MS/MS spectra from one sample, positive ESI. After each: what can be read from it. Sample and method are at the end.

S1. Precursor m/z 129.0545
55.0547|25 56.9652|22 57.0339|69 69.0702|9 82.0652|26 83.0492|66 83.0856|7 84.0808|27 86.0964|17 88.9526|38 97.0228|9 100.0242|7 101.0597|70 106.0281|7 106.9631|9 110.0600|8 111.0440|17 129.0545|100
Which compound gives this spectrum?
Mass differences fit H2O to 111.0440, CO to 101.0597, CH2O2 to 83.0492, C2H2O3 to 55.0547. Low-mass fragments fit 83.0492 C5H7O+, 69.0702 C5H9+, 57.0339 C3H5O+, 55.0547 C4H7+. Formula: undetermined. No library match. Elutes at 116 s.

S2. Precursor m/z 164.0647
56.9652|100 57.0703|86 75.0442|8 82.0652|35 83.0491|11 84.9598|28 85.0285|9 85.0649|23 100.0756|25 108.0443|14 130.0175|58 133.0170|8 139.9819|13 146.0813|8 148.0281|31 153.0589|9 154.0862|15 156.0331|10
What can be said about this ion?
Formula: undetermined. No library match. Elutes at 117 s.

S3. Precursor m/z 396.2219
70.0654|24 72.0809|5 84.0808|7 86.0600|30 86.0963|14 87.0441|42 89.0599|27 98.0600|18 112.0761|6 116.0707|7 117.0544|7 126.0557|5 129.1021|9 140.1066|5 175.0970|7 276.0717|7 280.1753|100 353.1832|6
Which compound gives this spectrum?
Ranked ion formulas (unconfirmed): C17H34NO9+ 0.70. Assuming C17H34NO9+: assigned ions: 280.1753 C12H26NO6+, 175.0970 C8H15O4+, 117.0544 C5H9O3+, 89.0599 C4H9O2+, 87.0441 C4H7O2+. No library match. Elutes at 117 s.

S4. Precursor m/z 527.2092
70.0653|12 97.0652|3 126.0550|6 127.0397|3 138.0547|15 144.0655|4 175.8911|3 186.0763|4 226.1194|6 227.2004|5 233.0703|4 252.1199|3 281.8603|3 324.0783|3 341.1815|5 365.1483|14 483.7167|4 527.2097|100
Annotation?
Ion formula probably C20H35N2O14+. This scan alone may not settle the call. Estimated probability 0.66. Elutes at 118 s.
Structure candidates for C20H34N2O14 [M+H]+, most likely first: CC(=O)NC1C(OC2C(CO)OC(C=O)C2O)OC(CO)C(OC2OC(CO)C(O)C(O)C2N)C1O (18%); CC(=O)NC1C(OC2C(CO)OC(OC3C(CO)OC(C=O)C3O)C(N)C2O)OC(CO)C(O)C1O (11%); not listed (71%)
Annotated peaks: m/z 527.2097 C20H35N2O14+ precursor; m/z 365.1483 C18H23NO7+•; m/z 341.1815 C14H29O9+; m/z 324.0783 C7H18NO13+; m/z 233.0703 C15H9N2O+; m/z 227.2004 C14H27O2+; m/z 226.1194 C12H18O4+•; m/z 186.0763 C8H12NO4+; m/z 144.0655 C6H10NO3+; m/z 138.0547 C7H8NO2+; m/z 127.0397 C6H7O3+; m/z 126.0550 C6H8NO2+; m/z 97.0652 C6H9O+; m/z 70.0653 C4H8N+

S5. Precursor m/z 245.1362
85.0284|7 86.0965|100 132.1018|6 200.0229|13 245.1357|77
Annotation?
Low-mass fragments fit 86.0965 C5H12N+. Commonly read as 86.0965 (leucine or isoleucine immonium), though other structures fit. Formula: undetermined. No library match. Elutes at 118 s.

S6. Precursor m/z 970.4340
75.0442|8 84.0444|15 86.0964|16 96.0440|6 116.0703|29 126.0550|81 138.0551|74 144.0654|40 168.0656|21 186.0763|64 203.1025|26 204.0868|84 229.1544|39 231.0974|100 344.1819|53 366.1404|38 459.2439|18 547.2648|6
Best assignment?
Low-mass fragments fit 168.0656 C8H10NO3+, 144.0654 C6H10NO3+, 138.0551 C7H8NO2+, 126.0550 C6H8NO2+, 116.0703 C5H10NO2+, 86.0964 C5H12N+, 84.0444 C4H6NO+, 75.0442 C3H7O2+. Commonly read as 86.0964 (leucine or isoleucine immonium), though other structures fit. Formula: undetermined. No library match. Elutes at 118 s.

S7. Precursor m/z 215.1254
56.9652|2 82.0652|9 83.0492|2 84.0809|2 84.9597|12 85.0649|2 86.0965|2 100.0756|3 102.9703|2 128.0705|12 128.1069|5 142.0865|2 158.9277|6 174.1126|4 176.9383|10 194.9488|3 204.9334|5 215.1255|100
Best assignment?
Likely inorganic or metal-containing ion. This scan alone may not settle the call. Estimated probability 0.78. Elutes at 119 s.

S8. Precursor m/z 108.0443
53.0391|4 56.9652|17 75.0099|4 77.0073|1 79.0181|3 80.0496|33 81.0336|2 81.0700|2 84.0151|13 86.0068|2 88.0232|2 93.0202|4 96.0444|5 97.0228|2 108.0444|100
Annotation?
C6H6NO+; most likely C6H5NO as [M+H]+. No structure assigned. Estimated probability 0.77. Elutes at 119 s.
Annotated peaks: m/z 108.0444 C6H6NO+ precursor; m/z 93.0202 C5H3NO+•; m/z 81.0336 C5H5O+ (HCN lost); m/z 80.0496 C5H6N+ (CO lost); m/z 79.0181 C5H3O+ (CH3N lost); m/z 53.0391 C4H5+ (C2HNO lost)

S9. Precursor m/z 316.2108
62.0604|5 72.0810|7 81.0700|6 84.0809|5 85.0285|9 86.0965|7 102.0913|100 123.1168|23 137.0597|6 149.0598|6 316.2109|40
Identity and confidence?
C16H30NO5+; most likely C16H29NO5 as [M+H]+. No structure assigned. Estimated probability 0.82. Elutes at 120 s.
Structure candidates for C16H29NO5 [M+H]+, most likely first: CC1(C)CC(OC(=O)CCCC(=O)O)CC(C)(C)N1CCO (in silico) (5%); COC(=O)CCC(=O)OCCN1C(C)(C)CC(O)CC1(C)C (3%); COC(=O)CCC(=O)OC1CC(C)(C)N(CCO)C(C)(C)C1 (in silico) (3%); not listed (89%)
Annotated peaks: m/z 316.2109 C16H30NO5+ precursor; m/z 149.0598 C9H9O2+; m/z 137.0597 C8H9O2+; m/z 123.1168 C9H15+; m/z 102.0913 C5H12NO+; m/z 86.0965 C5H12N+; m/z 85.0285 C4H5O2+; m/z 84.0809 C5H10N+; m/z 81.0700 C6H9+; m/z 72.0810 C4H10N+; m/z 62.0604 C2H8NO+

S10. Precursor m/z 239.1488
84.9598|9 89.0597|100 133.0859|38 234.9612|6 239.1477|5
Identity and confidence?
Likely pentaethylene glycol, OCCOCCOCCOCCOCCO (C10H22O6, [M+H]+). Class: Organooxygen compounds. Estimated probability 0.85. Elutes at 120 s.
Structure candidates for C10H22O6 [M+H]+, most likely first: pentaethylene glycol, OCCOCCOCCOCCOCCO (85%); not listed (15%)
Annotated peaks: m/z 239.1477 C10H23O6+ precursor; m/z 89.0597 C4H9O2+

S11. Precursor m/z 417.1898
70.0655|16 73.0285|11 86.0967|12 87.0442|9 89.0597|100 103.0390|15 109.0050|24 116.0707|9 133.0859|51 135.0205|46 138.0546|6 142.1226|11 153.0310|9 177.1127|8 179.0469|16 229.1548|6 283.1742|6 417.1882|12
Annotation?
Low-mass fragments fit 116.0707 C5H10NO2+, 103.0390 C4H7O3+, 89.0597 C4H9O2+, 87.0442 C4H7O2+, 86.0967 C5H12N+, 73.0285 C3H5O2+, 70.0655 C4H8N+. Commonly read as 89.0597 (polyethylene glycol unit), 70.0655 (proline immonium), though other structures fit. Formula: undetermined. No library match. Elutes at 120 s.

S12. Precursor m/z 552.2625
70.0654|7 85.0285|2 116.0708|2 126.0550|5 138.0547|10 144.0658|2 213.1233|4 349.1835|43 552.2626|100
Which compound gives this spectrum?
Mass differences fit C8H13NO5 to 349.1835. Low-mass fragments fit 126.0550 C6H8NO2+, 70.0654 C4H8N+. Commonly read as 70.0654 (proline immonium), though other structures fit. Formula: undetermined. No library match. Elutes at 122 s.

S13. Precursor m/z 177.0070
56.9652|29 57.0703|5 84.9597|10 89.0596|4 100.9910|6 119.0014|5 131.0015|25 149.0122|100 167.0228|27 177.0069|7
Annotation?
Probably not a sample metabolite as such: calcium adduct ion, CaC4H9O5+. Estimated probability 0.97. Elutes at 122 s.

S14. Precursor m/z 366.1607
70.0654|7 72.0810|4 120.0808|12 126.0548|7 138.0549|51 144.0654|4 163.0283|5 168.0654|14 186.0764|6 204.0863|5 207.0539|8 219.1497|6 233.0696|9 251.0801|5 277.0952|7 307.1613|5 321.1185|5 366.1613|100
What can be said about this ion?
Low-mass fragments fit 144.0654 C6H10NO3+, 120.0808 C8H10N+, 72.0810 C4H10N+, 70.0654 C4H8N+. Commonly read as 120.0808 (phenylalanine immonium), though other structures fit. Formula: undetermined. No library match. Elutes at 123 s.

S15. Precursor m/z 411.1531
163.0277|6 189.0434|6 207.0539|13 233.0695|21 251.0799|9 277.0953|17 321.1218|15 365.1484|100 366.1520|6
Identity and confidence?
Mass differences fit CH2O2 to 365.1484. Ranked ion formulas (unconfirmed): C14H27N4O8S+ 0.14. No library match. Elutes at 125 s.

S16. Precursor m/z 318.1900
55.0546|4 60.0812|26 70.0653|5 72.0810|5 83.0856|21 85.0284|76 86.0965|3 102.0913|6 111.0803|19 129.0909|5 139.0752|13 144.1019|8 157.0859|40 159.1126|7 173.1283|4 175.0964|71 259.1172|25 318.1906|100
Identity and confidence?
A weak lead: CAR 8:1;O2, C15H27NO6, [M+H]+. Estimated probability 0.67. Elutes at 125 s.
Annotated peaks: m/z 318.1906 C15H28NO6+ precursor; m/z 259.1172 C12H19O6+ (C3H9N lost); m/z 175.0964 C8H15O4+; m/z 157.0859 C8H13O3+; m/z 144.1019 C7H14NO2+; m/z 139.0752 C8H11O2+; m/z 129.0909 C7H13O2+; m/z 111.0803 C7H11O+; m/z 102.0913 C5H12NO+; m/z 86.0965 C5H12N+; m/z 85.0284 C4H5O2+; m/z 83.0856 C6H11+; m/z 72.0810 C4H10N+; m/z 70.0653 C4H8N+; m/z 60.0812 C3H10N+; m/z 55.0546 C4H7+

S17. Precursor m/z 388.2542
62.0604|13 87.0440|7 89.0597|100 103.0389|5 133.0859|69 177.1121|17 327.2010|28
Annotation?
Likely Octaethylene glycol, OCCOCCOCCOCCOCCOCCOCCOCCO (C16H34O9, [M+NH4]+). Estimated probability 0.88. Elutes at 126 s.
Structure candidates for C16H34O9 [M+NH4]+, most likely first: Octaethylene glycol, OCCOCCOCCOCCOCCOCCOCCOCCO (88%); not listed (12%)
Annotated peaks: m/z 327.2010 C14H31O8+ (C2H7NO lost); m/z 177.1121 C8H17O4+; m/z 103.0389 C4H7O3+; m/z 89.0597 C4H9O2+; m/z 87.0440 C4H7O2+

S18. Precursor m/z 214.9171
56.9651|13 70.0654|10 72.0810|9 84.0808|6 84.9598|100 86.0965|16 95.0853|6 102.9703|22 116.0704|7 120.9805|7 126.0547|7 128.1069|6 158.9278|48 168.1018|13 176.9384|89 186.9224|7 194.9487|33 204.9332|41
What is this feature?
Likely inorganic or metal-containing ion. Estimated probability 0.80. Elutes at 126 s.

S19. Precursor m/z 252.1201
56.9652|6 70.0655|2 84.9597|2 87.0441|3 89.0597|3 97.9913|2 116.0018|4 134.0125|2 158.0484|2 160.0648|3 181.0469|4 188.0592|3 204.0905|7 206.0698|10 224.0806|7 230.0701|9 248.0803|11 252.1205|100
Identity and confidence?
Ion formula probably C11H19NNaO4+. Another ion of the same compound would help confirm this. Elutes at 127 s.

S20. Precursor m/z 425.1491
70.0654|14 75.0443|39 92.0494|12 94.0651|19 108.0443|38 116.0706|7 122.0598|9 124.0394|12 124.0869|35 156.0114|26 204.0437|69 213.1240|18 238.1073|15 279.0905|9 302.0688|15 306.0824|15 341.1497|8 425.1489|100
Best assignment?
C18H25N4O6S+; most likely C18H24N4O6S as [M+H]+. No structure assigned. Estimated probability 0.90. Elutes at 128 s.
Structure candidates for C18H24N4O6S [M+H]+, most likely first: Cc1cc(C)nc(NS(=O)(=O)c2ccc(NC3OC(C)C(O)C(O)C3O)cc2)n1 (in silico) (21%); not listed (79%)
Annotated peaks: m/z 425.1489 C18H25N4O6S+ precursor; m/z 302.0688 C12H16NO6S+; m/z 279.0905 C12H15N4O2S+; m/z 238.1073 C12H16NO4+; m/z 213.1240 C10H17N2O3+; m/z 156.0114 C6H6NO2S+; m/z 124.0869 C6H10N3+; m/z 124.0394 C6H6NO2+; m/z 122.0598 C7H8NO+; m/z 116.0706 C5H10NO2+; m/z 108.0443 C6H6NO+; m/z 94.0651 C6H8N+; m/z 92.0494 C6H6N+; m/z 75.0443 C3H7O2+; m/z 70.0654 C4H8N+

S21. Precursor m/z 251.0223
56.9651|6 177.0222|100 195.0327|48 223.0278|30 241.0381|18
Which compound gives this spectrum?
Probably not a sample metabolite as such: calcium adduct ion, CaC10H11O5+. Estimated probability 0.95. Elutes at 133 s.

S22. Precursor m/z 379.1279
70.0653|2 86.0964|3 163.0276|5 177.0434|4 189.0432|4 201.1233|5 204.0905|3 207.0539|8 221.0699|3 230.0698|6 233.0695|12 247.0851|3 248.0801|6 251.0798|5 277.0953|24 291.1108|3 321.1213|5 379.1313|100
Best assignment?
Likely metal adduct ion. Estimated probability 0.53. Elutes at 133 s.

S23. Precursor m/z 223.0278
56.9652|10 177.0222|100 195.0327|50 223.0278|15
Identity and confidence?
Probably not a sample metabolite as such: calcium adduct ion, CaC9H11O4+. Estimated probability 0.56. Elutes at 134 s.

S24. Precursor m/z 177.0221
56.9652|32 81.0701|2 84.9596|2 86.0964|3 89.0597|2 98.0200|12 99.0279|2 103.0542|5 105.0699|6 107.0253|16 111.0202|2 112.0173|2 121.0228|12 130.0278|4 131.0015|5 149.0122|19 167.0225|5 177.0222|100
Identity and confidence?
Low-mass fragments fit 89.0597 C4H9O2+, 81.0701 C6H9+. Formula: undetermined. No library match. Elutes at 134 s.

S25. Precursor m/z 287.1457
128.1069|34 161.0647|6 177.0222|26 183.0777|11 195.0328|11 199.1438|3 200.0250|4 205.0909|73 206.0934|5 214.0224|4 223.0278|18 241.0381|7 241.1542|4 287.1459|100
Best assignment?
Ion formula probably C12H24NaO6+. Another ion of the same compound would help confirm this. Some main peaks are unassigned, so the spectrum may be mixed. Elutes at 134 s.

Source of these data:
Source: Homo sapiens
Instrument: Q Exactive
Study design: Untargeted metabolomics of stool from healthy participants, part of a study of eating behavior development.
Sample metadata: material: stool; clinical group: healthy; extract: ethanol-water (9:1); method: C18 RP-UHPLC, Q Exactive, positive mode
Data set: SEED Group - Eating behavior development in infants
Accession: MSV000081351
